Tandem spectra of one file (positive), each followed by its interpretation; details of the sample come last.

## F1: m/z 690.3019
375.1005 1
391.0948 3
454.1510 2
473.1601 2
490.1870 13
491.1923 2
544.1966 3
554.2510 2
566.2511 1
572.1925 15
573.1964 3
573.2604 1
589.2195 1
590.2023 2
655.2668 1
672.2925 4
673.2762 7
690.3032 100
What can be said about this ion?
Losses from the precursor: NH3 to 673.2762, H2O to 672.2925. No confident formula. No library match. Retention 177 s.

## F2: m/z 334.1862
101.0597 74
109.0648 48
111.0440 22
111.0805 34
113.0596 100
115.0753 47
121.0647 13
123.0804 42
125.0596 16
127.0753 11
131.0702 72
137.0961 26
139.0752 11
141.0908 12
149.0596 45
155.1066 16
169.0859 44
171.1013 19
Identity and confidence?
Likely formula C15H24O7 ([M+NH4]+, ion C15H28NO7+). Retention 263 s.
Annotated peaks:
- 101.0597 C5H9O2+
- 109.0648 C7H9O+
- 111.0440 C6H7O2+
- 111.0805 C7H11O+
- 113.0596 C6H9O2+
- 115.0753 C6H11O2+
- 121.0647 C8H9O+
- 123.0804 C8H11O+
- 125.0596 C7H9O2+
- 127.0753 C7H11O2+
- 131.0702 C6H11O3+
- 137.0961 C9H13O+ loss of C6H15NO6
- 139.0752 C8H11O2+ loss of C7H17NO5
- 141.0908 C8H13O2+ loss of C7H15NO5
- 149.0596 C9H9O2+ loss of C6H19NO5
- 155.1066 C9H15O2+ loss of C6H13NO5
- 169.0859 C9H13O3+ loss of C6H15NO4
- 171.1013 C9H15O3+ loss of C6H13NO4

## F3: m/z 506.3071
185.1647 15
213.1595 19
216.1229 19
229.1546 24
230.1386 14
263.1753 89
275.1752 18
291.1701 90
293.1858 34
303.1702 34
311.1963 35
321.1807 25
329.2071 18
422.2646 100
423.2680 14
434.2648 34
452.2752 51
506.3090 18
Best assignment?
Losses from the precursor: 3 H2O to 452.2752. No confident formula. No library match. Retention 160 s.

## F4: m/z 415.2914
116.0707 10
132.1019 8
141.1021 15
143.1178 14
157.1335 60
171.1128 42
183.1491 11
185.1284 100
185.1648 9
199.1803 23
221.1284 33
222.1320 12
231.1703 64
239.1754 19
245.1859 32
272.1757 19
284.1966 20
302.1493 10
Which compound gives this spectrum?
Tentative composition C20H39N4O5+. Retention 187 s.
Annotated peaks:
- 116.0707 C5H10NO2+
- 132.1019 C6H14NO2+
- 141.1021 C7H13N2O+
- 143.1178 C7H15N2O+
- 157.1335 C8H17N2O+
- 171.1128 C8H15N2O2+
- 183.1491 C10H19N2O+
- 185.1284 C9H17N2O2+
- 185.1648 C10H21N2O+
- 199.1803 C11H23N2O+
- 221.1284 C12H17N2O2+ loss of C8H22N2O3
- 231.1703 C11H23N2O3+ loss of C9H16N2O2
- 239.1754 C13H23N2O2+ loss of C7H16N2O3
- 245.1859 C12H25N2O3+ loss of C8H14N2O2
- 284.1966 C14H26N3O3+ loss of C6H13NO2

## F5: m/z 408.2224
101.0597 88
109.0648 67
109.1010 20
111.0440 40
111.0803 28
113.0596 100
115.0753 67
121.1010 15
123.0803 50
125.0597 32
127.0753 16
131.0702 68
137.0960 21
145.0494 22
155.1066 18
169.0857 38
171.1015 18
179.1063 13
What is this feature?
Likely formula C18H30O9 ([M+NH4]+, ion C18H34NO9+). Retention 276 s.
Annotated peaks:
- 101.0597 C5H9O2+
- 109.0648 C7H9O+
- 109.1010 C8H13+
- 111.0440 C6H7O2+
- 111.0803 C7H11O+
- 113.0596 C6H9O2+
- 115.0753 C6H11O2+
- 121.1010 C9H13+
- 123.0803 C8H11O+
- 125.0597 C7H9O2+
- 127.0753 C7H11O2+
- 131.0702 C6H11O3+
- 137.0960 C9H13O+
- 145.0494 C6H9O4+
- 155.1066 C9H15O2+
- 169.0857 C9H13O3+
- 171.1015 C9H15O3+
- 179.1063 C11H15O2+

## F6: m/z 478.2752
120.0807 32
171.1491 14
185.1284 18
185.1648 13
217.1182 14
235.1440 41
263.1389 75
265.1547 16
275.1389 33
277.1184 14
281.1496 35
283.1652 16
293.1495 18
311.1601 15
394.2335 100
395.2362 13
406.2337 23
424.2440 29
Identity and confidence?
Losses from the precursor: 3 H2O to 424.2440. Fragments with one fitting formula: 171.1491 C9H19N2O+, 120.0807 C8H10N+. Possible markers: 120.0807 (phenylalanine immonium). No confident formula. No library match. Retention 158 s.

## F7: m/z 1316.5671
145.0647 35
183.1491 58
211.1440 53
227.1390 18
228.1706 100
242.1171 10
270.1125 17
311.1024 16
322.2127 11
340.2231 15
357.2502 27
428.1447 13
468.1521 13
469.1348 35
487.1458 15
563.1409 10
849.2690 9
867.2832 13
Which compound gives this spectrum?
Likely formula C62H81N11O21 ([M+H]+, ion C62H82N11O21+). Retention 294 s.
Annotated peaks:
- 145.0647 C10H9O+
- 183.1491 C10H19N2O+
- 211.1440 C11H19N2O2+
- 227.1390 C11H19N2O3+
- 228.1706 C11H22N3O2+
- 242.1171 C15H16NO2+
- 270.1125 C16H16NO3+
- 322.2127 C17H28N3O3+

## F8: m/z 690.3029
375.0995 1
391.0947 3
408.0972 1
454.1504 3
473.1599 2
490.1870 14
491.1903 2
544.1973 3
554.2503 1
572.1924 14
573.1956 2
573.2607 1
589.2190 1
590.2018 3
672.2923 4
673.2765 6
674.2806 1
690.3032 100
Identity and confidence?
Losses from the precursor: NH3 to 673.2765, H2O to 672.2923. No confident formula. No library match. Retention 172 s.

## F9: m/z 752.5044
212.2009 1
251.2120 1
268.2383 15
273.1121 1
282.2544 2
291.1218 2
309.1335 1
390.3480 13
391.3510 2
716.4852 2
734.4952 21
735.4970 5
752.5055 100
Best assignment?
Losses from the precursor: H2O to 734.4952. No confident formula. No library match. Retention 302 s.

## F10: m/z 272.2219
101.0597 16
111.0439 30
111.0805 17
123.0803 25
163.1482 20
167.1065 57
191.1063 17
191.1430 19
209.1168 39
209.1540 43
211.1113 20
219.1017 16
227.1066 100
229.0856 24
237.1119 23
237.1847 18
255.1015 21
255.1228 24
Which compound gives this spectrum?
The ion is C15H30NO3+. A better scan would help confirm this. Some main peaks are unassigned, so the spectrum may be mixed. Retention 276 s.

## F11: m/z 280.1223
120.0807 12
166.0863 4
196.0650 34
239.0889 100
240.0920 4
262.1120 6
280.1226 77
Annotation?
The ion is C12H18N5OS+. A better scan would help confirm this. Retention 159 s.

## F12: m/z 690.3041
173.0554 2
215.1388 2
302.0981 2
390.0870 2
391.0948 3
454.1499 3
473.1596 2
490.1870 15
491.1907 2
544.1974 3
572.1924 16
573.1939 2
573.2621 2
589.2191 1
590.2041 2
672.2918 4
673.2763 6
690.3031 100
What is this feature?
Losses from the precursor: NH3 to 673.2763. Fragments with one fitting formula: 173.0554 C6H9N2O4+. Candidate ion formulas, none certain: C26H44N9O13+, score 0.34. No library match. Retention 178 s.

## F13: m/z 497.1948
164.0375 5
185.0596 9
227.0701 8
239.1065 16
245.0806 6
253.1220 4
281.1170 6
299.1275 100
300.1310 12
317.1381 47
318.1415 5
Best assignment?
Likely formula C23H29NO8S ([M+NH4]+, ion C23H33N2O8S+). Retention 240 s.
Annotated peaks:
- 164.0375 C5H10NO3S+

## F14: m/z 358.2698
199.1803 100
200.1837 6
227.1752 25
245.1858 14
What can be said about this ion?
Likely formula C18H35N3O4 ([M+H]+, ion C18H36N3O4+). Retention 193 s.
Annotated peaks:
- 199.1803 C11H23N2O+ loss of C7H13NO3
- 227.1752 C12H23N2O2+ loss of C6H13NO2
- 245.1858 C12H25N2O3+ loss of C6H11NO
Structure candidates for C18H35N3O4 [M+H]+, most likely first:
- Leu-leu-leu, CC(C)CC(N)C(=O)NC(CC(C)C)C(=O)NC(CC(C)C)C(=O)O: 0.17
- Ile-Ile-Ile, CCC(C)C(N)C(=O)NC(C(=O)NC(C(=O)O)C(C)CC)C(C)CC: 0.03
- other: 0.80

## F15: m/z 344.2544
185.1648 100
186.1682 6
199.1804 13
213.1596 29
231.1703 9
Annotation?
[M+H]+ of C17H33N3O4; a weak lead is Ile-Val-Leu, CCC(C)C(N)C(=O)NC(C(=O)NC(CC(C)C)C(=O)O)C(C)C or something close to it. Class: Polypeptides. Retention 160 s.
Annotated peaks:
- 185.1648 C10H21N2O+ loss of C7H13NO3
- 199.1804 C11H23N2O+ loss of C6H11NO3
- 213.1596 C11H21N2O2+ loss of C6H13NO2
- 231.1703 C11H23N2O3+ loss of C6H11NO

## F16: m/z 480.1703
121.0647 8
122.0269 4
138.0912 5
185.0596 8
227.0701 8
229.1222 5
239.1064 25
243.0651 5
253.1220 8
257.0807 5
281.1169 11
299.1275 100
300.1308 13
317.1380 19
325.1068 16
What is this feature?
Tentative composition C23H30NO8S+. Retention 240 s.
Annotated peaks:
- 121.0647 C8H9O+
- 122.0269 C3H8NO2S+
- 138.0912 C8H12NO+
- 185.0596 C12H9O2+
- 227.0701 C14H11O3+
- 229.1222 C15H17O2+
- 239.1064 C16H15O2+
- 243.0651 C14H11O4+
- 253.1220 C17H17O2+
- 257.0807 C15H13O4+
- 281.1169 C18H17O3+ loss of C5H13NO5S
- 299.1275 C18H19O4+ loss of C5H11NO4S
- 317.1380 C18H21O5+ loss of C5H9NO3S
- 325.1068 C19H17O5+ loss of C4H13NO3S

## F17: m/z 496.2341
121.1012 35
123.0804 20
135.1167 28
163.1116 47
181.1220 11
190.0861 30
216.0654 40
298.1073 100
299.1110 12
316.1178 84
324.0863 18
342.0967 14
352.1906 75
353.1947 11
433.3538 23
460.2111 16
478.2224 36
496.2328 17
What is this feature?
Likely formula C28H33NO7 ([M+H]+, ion C28H34NO7+). Retention 301 s.
Annotated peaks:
- 121.1012 C9H13+
- 123.0804 C8H11O+
- 135.1167 C10H15+
- 163.1116 C11H15O+
- 181.1220 C11H17O2+
- 190.0861 C11H12NO2+
- 216.0654 C12H10NO3+
- 298.1073 C17H16NO4+ loss of C11H18O3
- 316.1178 C17H18NO5+ loss of C11H16O2
- 324.0863 C18H14NO5+ loss of C10H20O2
- 342.0967 C18H16NO6+ loss of C10H18O
- 352.1906 C22H26NO3+ loss of C6H8O4
- 460.2111 C28H30NO5+ loss of 2 H2O
- 478.2224 C28H32NO6+ loss of H2O
- 496.2328 precursor
Structure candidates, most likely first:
- CCC1C=CC(O)C(C)OC(=O)C(C)=CCC(=O)Nc2cc(O)cc3c2OC(=CC(=O)CC1)C(C)=C3 as [M+H]+ (in silico): 0.07
- CCC1C=CC(O)C(C)OC(=O)C(C)=CCC(=O)Nc2cc(O)cc3c2OC2(CC1)CC(=O)C(C)C3O2 as [M+H-H2O]+: 0.06
- CCC1C=CC(C(C)O)OC(=O)C(C)=CCC(=O)Nc2cc(O)cc3c2OC2(CC1)CC(=O)C(C)C3O2 as [M+H-H2O]+: 0.04
- other: 0.83

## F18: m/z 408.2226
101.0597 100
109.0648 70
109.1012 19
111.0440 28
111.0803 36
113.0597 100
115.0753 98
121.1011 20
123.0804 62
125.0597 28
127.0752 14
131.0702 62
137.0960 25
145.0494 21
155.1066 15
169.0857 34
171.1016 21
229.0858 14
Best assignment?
Likely formula C18H30O9 ([M+NH4]+, ion C18H34NO9+). Retention 281 s.
Annotated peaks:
- 101.0597 C5H9O2+
- 109.0648 C7H9O+
- 109.1012 C8H13+
- 111.0440 C6H7O2+
- 111.0803 C7H11O+
- 113.0597 C6H9O2+
- 115.0753 C6H11O2+
- 121.1011 C9H13+
- 123.0804 C8H11O+
- 125.0597 C7H9O2+
- 127.0752 C7H11O2+
- 131.0702 C6H11O3+
- 137.0960 C9H13O+
- 145.0494 C6H9O4+
- 155.1066 C9H15O2+
- 169.0857 C9H13O3+
- 171.1016 C9H15O3+

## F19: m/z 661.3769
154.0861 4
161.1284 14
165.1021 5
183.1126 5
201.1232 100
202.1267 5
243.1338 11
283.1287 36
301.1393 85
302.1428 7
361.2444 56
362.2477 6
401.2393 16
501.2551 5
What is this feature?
[M+H]+ of C29H52N6O11; a weak lead is Fulvivirgamide B2, CC(=O)NCCCCCN(O)C(=O)CCC(=O)NCCCCCN(O)C(=O)CCC(=O)NCCCCCN(O)C(=O)CCC(=O)O or something close to it. Class: Fatty Acyls. Retention 176 s.
Annotated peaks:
- 154.0861 C8H12NO2+
- 161.1284 C7H17N2O2+
- 165.1021 C9H13N2O+
- 183.1126 C9H15N2O2+
- 201.1232 C9H17N2O3+
- 243.1338 C11H19N2O4+
- 283.1287 C13H19N2O5+
- 301.1393 C13H21N2O6+
- 361.2444 C16H33N4O5+
- 501.2551 C22H37N4O9+ loss of C7H16N2O2
Structure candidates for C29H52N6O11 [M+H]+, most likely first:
- Fulvivirgamide B2, CC(=O)NCCCCCN(O)C(=O)CCC(=O)NCCCCCN(O)C(=O)CCC(=O)NCCCCCN(O)C(=O)CCC(=O)O: 0.35
- N-Succinyldesferrioxamine B, CC(=O)N(O)CCCCCNC(=O)CCC(=O)N(O)CCCCCNC(=O)CCC(=O)N(O)CCCCCNC(=O)CCC(=O)O: 0.08
- other: 0.57

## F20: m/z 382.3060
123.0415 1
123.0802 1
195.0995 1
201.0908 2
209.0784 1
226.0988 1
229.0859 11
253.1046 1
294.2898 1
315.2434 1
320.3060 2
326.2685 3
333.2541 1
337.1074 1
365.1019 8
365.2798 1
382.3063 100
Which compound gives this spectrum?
The ion is C21H40N3O3+. A better scan would help confirm this. Retention 300 s.

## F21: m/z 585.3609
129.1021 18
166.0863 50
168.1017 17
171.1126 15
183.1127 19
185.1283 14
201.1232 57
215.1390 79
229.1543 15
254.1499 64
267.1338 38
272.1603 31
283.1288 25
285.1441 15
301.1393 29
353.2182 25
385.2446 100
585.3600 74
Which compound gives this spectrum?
Likely formula C27H48N6O8 ([M+H]+, ion C27H49N6O8+). Retention 181 s.
Annotated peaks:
- 129.1021 C6H13N2O+
- 166.0863 C9H12NO2+
- 168.1017 C9H14NO2+
- 171.1126 C8H15N2O2+
- 183.1127 C9H15N2O2+
- 185.1283 C9H17N2O2+
- 201.1232 C9H17N2O3+
- 215.1390 C10H19N2O3+
- 229.1543 C11H21N2O3+
- 254.1499 C12H20N3O3+
- 267.1338 C13H19N2O4+
- 272.1603 C12H22N3O4+
- 283.1288 C13H19N2O5+
- 285.1441 C13H21N2O5+
- 301.1393 C13H21N2O6+
- 353.2182 C17H29N4O4+
- 385.2446 C18H33N4O5+
- 585.3600 precursor

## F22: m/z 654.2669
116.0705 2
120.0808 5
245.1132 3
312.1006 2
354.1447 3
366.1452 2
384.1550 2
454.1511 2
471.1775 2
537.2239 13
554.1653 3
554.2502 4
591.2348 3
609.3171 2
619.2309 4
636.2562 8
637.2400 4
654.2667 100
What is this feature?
Losses from the precursor: NH3 to 637.2400, H2O to 636.2562, H2O + NH3 to 619.2309. Fragments with one fitting formula: 120.0808 C8H10N+, 116.0705 C5H10NO2+. Possible markers: 120.0808 (phenylalanine immonium). No confident formula. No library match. Retention 164 s.

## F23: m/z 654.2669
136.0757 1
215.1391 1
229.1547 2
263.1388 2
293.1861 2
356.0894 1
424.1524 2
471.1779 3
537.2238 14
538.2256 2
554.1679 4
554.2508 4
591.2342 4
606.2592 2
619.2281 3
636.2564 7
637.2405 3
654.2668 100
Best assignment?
Losses from the precursor: NH3 to 637.2405, H2O to 636.2564. Fragments with one fitting formula: 136.0757 C8H10NO+. Candidate ion formulas, none certain: C34H44N3O6S2+, score 0.17. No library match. Retention 159 s.

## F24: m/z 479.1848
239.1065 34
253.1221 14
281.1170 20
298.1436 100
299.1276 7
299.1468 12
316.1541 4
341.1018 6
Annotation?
Candidate ion formulas, none certain: C23H31N2O7S+, score 0.19. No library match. Retention 198 s.

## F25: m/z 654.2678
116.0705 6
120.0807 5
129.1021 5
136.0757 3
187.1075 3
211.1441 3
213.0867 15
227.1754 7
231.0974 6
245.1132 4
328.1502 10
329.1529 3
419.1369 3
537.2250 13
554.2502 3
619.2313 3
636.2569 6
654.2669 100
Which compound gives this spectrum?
Losses from the precursor: H2O to 636.2569, H2O + NH3 to 619.2313. Candidate ion formulas, none certain: C31H37FN7O8+, score 0.87. If right, neutral C31H36FN7O8, [M+H]+. If C31H37FN7O8+: assigned ions: 636.2569 C31H35FN7O7+, 619.2313 C31H32FN6O7+, 419.1369 C19H20FN4O6+, 231.0974 C9H15N2O5+, 227.1754 C12H23N2O2+, 213.0867 C9H13N2O4+, 211.1441 C11H19N2O2+, 187.1075 C8H15N2O3+, 136.0757 C8H10NO+, 129.1021 C6H13N2O+, 120.0807 C8H10N+, 116.0705 C5H10NO2+. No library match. Retention 180 s.

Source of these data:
MS platform: Q Exactive
Method: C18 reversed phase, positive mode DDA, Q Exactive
Run type: pooled QC
Project: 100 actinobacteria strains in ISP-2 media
